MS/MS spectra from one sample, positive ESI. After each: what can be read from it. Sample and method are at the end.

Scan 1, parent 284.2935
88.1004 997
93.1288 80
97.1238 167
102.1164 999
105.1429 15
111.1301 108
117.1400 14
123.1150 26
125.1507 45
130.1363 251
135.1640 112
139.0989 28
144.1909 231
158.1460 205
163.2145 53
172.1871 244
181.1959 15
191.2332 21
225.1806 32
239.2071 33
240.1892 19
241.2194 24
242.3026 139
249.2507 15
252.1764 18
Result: Tentative composition C18H38NO+. This scan alone may not settle the call. Some main peaks are unassigned, so the spectrum may be mixed. It comes off at 811 s.

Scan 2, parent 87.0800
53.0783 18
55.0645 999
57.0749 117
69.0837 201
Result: Tentative composition C5H11O+. This scan alone may not settle the call. Some main peaks are unassigned, so the spectrum may be mixed. It comes off at 811 s.

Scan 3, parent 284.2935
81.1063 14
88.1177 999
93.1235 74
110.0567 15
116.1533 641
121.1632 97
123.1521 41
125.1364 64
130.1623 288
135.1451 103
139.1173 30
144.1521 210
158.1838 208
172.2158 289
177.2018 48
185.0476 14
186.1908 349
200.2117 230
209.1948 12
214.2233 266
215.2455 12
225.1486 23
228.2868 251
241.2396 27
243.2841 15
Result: Tentative composition C18H38NO+. This scan alone may not settle the call. Some main peaks are unassigned, so the spectrum may be mixed. It comes off at 812 s.

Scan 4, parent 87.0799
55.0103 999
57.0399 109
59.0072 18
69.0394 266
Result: Tentative composition C5H11O+. This scan alone may not settle the call. Some main peaks are unassigned, so the spectrum may be mixed. It comes off at 813 s.

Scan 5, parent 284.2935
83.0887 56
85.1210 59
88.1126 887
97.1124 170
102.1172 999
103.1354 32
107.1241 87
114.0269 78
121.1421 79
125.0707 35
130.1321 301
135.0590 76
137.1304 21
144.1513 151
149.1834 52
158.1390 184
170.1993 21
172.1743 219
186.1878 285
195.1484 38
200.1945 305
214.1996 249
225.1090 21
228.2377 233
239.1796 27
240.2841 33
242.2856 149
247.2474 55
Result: Tentative composition C18H38NO+. This scan alone may not settle the call. Some main peaks are unassigned, so the spectrum may be mixed. It comes off at 814 s.

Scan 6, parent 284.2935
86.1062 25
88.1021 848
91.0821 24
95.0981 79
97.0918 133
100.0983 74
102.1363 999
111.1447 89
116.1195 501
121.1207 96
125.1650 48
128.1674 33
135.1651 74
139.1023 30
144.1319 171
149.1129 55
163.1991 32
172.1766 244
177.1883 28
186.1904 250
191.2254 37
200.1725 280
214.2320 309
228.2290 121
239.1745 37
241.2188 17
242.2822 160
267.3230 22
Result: Tentative composition C18H38NO+. This scan alone may not settle the call. Some main peaks are unassigned, so the spectrum may be mixed. It comes off at 815 s.

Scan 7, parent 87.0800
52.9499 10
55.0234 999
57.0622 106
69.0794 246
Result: Tentative composition C5H11O+. This scan alone may not settle the call. Some main peaks are unassigned, so the spectrum may be mixed. It comes off at 815 s.

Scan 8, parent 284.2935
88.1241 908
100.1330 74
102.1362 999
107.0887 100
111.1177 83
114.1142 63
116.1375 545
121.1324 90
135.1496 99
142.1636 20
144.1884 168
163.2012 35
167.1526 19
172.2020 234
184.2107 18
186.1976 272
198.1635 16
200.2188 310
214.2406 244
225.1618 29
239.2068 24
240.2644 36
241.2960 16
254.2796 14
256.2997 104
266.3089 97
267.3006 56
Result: Tentative composition C18H38NO+. This scan alone may not settle the call. Some main peaks are unassigned, so the spectrum may be mixed. It comes off at 816 s.

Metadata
MS platform: LTQ Orbitrap Velos (Thermo Scientific)
Run details: run type: pooled QC
Study: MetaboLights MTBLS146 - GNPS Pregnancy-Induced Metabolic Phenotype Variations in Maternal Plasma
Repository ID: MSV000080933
